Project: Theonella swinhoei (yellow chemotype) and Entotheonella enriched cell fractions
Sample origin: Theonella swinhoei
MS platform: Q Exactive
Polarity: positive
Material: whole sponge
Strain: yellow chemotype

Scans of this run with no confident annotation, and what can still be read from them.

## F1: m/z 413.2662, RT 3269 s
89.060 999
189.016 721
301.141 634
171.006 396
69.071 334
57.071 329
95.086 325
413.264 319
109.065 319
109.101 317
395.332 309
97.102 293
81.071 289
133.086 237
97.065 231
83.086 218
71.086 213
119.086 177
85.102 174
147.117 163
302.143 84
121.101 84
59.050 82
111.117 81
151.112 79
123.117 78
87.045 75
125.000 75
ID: Small ions: 151.112 C10H15O+, 121.101 C9H13+, 119.086 C9H11+, 111.117 C8H15+, 109.101 C8H13+, 109.065 C7H9O+, 97.102 C7H13+, 97.065 C6H9O+, 95.086 C7H11+, 89.060 C4H9O2+, 87.045 C4H7O2+, 85.102 C6H13+, 83.086 C6H11+, 81.071 C6H9+, 71.086 C5H11+, 69.071 C5H9+.

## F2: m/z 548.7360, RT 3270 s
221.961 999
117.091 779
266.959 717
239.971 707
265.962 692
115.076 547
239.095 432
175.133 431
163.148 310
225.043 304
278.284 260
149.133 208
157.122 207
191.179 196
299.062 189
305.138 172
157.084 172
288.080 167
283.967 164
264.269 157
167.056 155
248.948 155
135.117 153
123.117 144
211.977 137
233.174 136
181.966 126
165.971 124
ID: Small ions: 135.117 C10H15+, 123.117 C9H15+, 117.091 C6H13O2+, 115.076 C6H11O2+.

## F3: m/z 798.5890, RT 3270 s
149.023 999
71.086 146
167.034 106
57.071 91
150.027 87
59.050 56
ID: Small ions: 71.086 C5H11+, 59.050 C3H7O+.
